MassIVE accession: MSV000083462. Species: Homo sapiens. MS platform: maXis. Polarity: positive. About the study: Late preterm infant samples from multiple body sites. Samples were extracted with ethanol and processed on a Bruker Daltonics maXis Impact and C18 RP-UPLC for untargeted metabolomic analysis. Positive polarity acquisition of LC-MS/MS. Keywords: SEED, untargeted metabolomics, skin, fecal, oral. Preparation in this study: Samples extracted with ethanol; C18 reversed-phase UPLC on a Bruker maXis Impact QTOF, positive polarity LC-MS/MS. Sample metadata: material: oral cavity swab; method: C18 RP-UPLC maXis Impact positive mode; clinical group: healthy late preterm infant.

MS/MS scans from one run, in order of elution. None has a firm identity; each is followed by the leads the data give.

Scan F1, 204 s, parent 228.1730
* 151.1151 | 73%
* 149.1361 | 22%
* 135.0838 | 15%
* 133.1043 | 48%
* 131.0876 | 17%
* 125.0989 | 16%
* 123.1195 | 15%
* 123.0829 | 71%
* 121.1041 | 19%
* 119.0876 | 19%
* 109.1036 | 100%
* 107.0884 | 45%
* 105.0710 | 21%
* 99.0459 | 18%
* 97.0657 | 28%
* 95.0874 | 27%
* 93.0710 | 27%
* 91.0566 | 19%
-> Fragments with one fitting formula: 99.0459 C5H7O2+, 95.0874 C7H11+, 93.0710 C7H9+. Formula: undetermined. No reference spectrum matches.

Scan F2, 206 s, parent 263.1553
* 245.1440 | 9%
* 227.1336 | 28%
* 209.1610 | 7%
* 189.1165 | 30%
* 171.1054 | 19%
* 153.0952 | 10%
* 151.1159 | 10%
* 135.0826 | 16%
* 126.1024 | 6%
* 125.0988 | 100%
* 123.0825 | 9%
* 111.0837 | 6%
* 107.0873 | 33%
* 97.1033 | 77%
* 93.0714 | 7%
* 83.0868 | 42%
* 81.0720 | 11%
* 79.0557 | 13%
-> Losses from the precursor: 2 H2O to 227.1336. Fragments with one fitting formula: 107.0873 C8H11+, 93.0714 C7H9+, 83.0868 C6H11+, 79.0557 C6H7+. Formula: undetermined. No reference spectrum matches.

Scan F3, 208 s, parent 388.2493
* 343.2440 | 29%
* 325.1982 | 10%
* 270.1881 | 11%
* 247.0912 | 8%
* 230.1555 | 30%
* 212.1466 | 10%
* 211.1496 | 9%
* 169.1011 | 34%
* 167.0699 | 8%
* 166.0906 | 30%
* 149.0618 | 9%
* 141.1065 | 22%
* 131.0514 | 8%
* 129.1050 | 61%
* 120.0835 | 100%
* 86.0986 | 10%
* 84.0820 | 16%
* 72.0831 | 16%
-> Fragments with one fitting formula: 84.0820 C5H10N+. Formula: undetermined. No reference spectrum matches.

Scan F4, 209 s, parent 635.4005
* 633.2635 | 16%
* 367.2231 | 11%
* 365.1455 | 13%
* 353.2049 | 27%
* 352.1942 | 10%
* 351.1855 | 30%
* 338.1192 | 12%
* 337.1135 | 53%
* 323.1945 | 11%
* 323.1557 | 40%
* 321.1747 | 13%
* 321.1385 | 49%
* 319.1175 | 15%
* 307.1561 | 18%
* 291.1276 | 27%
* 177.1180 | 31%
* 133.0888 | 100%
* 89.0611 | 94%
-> Fragments with one fitting formula: 89.0611 C4H9O2+. Formula: undetermined. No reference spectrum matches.

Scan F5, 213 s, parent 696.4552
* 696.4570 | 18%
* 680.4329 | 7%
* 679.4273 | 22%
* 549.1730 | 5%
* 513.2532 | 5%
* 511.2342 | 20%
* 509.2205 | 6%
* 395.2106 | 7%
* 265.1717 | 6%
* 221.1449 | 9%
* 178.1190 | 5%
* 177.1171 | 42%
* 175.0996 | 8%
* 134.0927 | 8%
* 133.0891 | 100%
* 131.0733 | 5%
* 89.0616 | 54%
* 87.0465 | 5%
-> Losses from the precursor: NH3 to 679.4273. Fragments with one fitting formula: 89.0616 C4H9O2+. Formula: undetermined. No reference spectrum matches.

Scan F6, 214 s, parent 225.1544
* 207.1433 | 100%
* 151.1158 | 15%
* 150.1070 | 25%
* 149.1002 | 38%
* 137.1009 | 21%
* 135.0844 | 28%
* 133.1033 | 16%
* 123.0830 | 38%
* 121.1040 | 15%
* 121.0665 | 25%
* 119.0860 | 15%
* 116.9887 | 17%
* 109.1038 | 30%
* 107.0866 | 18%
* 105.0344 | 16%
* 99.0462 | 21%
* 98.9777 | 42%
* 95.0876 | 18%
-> Losses from the precursor: H2O to 207.1433. Formula: undetermined. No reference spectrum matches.

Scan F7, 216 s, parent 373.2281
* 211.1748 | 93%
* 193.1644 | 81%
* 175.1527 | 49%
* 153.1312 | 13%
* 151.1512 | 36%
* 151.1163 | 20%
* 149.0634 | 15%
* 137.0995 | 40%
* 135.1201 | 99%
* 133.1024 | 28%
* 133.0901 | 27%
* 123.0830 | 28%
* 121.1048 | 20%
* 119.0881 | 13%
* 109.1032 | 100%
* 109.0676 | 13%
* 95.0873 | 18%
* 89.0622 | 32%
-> Losses from the precursor: C6H10O5 to 211.1748, C6H12O6 to 193.1644. Fragments with one fitting formula: 95.0873 C7H11+. Formula: undetermined. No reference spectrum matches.

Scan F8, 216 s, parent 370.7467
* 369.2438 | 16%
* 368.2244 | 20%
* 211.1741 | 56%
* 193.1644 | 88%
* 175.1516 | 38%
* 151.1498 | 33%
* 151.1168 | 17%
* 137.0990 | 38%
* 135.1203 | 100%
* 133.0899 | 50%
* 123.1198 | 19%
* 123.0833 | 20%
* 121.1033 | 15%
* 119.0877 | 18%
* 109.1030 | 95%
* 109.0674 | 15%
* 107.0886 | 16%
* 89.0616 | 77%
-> Fragments with one fitting formula: 151.1498 C11H19+, 109.1030 C8H13+, 89.0616 C4H9O2+. Formula: undetermined. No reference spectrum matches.

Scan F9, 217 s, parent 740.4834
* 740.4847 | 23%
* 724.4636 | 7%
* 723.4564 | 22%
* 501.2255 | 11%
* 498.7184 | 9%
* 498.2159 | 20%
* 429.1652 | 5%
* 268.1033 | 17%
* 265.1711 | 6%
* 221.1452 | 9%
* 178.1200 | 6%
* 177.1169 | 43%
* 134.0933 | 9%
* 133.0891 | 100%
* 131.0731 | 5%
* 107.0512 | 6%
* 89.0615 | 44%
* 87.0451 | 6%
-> Losses from the precursor: NH3 to 723.4564. Fragments with one fitting formula: 89.0615 C4H9O2+, 87.0451 C4H7O2+. Formula: undetermined. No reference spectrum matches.

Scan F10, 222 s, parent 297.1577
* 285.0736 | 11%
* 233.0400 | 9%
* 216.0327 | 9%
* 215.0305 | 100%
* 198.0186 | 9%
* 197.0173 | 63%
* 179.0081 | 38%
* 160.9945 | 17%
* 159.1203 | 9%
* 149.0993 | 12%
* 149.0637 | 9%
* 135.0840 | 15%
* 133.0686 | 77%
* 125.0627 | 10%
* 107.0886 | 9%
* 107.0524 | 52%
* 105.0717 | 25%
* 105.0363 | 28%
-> Tentative composition C18H21N2O2+. A better scan would help confirm this. Some main peaks are unassigned, so the spectrum may be mixed.

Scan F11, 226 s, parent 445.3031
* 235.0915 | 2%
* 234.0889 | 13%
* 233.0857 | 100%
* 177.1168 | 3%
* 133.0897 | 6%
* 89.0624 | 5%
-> Ion C21H41N4O6+, likely [M+H]+ of C21H40N4O6; structure open. A better scan would help confirm this. Estimated probability 0.82.
Peak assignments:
233.0857 C7H13N4O5+

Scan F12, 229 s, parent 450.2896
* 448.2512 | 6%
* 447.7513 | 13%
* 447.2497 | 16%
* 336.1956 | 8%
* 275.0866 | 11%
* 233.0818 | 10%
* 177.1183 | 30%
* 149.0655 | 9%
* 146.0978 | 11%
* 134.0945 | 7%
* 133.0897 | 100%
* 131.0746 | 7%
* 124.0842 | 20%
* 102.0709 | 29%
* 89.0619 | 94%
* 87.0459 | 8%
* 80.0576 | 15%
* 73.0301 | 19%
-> Fragments with one fitting formula: 87.0459 C4H7O2+, 73.0301 C3H5O2+. Formula: undetermined. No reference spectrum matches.

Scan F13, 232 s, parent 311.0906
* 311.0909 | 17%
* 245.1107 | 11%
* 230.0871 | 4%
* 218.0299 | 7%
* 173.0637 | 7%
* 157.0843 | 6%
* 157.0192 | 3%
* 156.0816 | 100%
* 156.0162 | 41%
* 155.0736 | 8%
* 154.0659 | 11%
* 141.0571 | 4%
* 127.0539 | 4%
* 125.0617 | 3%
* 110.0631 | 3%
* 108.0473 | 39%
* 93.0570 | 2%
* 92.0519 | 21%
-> Formula: undetermined. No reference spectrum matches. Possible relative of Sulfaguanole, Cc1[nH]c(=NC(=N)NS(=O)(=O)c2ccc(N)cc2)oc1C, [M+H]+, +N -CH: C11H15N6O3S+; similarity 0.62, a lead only.

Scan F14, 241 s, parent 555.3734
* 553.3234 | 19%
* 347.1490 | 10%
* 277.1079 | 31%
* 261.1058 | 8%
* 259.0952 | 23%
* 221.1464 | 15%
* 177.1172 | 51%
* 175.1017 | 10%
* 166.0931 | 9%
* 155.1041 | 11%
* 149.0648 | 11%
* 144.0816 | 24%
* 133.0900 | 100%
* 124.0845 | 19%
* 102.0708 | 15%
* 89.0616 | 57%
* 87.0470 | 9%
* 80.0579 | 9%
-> Fragments with one fitting formula: 89.0616 C4H9O2+. Formula: undetermined. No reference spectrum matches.

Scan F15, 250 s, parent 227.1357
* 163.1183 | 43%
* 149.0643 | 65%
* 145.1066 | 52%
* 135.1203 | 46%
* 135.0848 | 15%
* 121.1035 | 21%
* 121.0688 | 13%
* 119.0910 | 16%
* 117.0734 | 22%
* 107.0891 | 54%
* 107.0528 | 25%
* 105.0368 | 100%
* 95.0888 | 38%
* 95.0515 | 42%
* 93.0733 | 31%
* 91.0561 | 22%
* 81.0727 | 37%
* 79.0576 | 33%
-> Losses from the precursor: CH2O2 + H2O to 163.1183. Formula: undetermined. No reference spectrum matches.

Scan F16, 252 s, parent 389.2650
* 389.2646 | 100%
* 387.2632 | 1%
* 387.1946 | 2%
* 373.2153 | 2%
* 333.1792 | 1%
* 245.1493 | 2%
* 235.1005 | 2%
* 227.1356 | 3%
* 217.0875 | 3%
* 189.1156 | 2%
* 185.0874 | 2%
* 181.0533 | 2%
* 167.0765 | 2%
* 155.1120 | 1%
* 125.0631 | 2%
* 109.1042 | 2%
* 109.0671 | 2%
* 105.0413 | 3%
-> Tentative composition C24H37O4+. A better scan would help confirm this.

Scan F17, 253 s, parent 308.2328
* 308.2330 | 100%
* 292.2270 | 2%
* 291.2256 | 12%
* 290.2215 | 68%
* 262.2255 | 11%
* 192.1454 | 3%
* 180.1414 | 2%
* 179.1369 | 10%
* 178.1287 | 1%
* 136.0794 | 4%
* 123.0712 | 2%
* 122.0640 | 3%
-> Losses from the precursor: H2O to 290.2215, CH2O2 to 262.2255. Candidate ion formulas, none certain: C17H30N3O2+ (score 0.63, explains 35%). Top candidate: [M+H]+ of C17H29N3O2. If C17H30N3O2+: main product ions: 290.2215 C17H28N3O+, 262.2255 C16H28N3+. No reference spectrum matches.

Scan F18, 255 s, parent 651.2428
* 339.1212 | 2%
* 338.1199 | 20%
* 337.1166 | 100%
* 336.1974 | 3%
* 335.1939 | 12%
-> Tentative composition C34H36N4NaO8+. Estimated probability 0.64.

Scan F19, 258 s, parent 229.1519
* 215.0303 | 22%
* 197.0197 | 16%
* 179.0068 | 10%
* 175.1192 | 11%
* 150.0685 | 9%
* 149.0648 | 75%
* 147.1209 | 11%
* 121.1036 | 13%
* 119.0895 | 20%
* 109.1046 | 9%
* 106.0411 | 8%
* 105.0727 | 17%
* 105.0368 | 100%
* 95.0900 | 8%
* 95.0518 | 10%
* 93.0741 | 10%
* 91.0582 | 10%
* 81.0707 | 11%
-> Losses from the precursor: 3 H2O to 175.1192. Formula: undetermined. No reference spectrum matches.

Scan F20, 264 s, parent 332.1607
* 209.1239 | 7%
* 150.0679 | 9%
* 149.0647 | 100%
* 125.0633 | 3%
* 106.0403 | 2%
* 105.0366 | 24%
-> Tentative composition C16H27ClNO4+. A better scan would help confirm this. Some main peaks are unassigned, so the spectrum may be mixed.

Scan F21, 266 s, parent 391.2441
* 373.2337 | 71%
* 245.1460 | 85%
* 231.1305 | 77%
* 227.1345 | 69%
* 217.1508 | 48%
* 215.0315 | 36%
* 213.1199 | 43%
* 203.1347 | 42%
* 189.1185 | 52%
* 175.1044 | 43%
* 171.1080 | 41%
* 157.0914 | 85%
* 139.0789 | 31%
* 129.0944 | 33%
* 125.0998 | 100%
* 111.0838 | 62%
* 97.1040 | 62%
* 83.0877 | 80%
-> Tentative composition C21H36NaO5+. This ion alone may not settle the call. Some main peaks are unassigned, so the spectrum may be mixed.

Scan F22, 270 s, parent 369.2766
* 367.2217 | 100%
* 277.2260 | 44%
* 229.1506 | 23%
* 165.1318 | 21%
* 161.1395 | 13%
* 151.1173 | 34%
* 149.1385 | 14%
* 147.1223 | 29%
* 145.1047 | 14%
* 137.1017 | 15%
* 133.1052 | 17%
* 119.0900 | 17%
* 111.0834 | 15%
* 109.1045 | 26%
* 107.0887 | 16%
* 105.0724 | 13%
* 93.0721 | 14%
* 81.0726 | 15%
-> Fragments with one fitting formula: 161.1395 C6H17N4O+, 149.1385 C5H17N4O+. Formula: undetermined. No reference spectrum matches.

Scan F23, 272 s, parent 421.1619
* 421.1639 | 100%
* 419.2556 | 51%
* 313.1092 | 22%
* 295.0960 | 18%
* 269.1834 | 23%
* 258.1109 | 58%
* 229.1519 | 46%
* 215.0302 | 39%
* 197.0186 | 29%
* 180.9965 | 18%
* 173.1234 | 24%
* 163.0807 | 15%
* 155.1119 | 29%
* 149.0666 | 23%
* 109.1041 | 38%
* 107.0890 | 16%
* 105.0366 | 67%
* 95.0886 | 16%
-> Tentative composition C23H26NaO6+. This ion alone may not settle the call. Some main peaks are unassigned, so the spectrum may be mixed.

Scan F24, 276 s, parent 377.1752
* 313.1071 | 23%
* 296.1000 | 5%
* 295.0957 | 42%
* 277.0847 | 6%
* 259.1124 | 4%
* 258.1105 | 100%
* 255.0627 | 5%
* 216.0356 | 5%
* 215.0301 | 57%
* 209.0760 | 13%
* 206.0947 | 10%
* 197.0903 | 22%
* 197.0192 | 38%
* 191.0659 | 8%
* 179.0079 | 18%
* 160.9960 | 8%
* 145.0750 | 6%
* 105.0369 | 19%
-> Candidate ion formulas, none certain: C16H29N2O6S+ (score 0.14, explains 95%). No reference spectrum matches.

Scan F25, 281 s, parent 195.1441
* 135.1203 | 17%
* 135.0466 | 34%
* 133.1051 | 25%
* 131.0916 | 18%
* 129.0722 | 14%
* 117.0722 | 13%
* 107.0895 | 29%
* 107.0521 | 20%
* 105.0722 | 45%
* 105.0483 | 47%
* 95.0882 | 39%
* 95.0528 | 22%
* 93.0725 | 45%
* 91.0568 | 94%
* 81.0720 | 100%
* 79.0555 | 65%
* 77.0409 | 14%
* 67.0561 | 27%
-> Formula: undetermined. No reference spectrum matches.
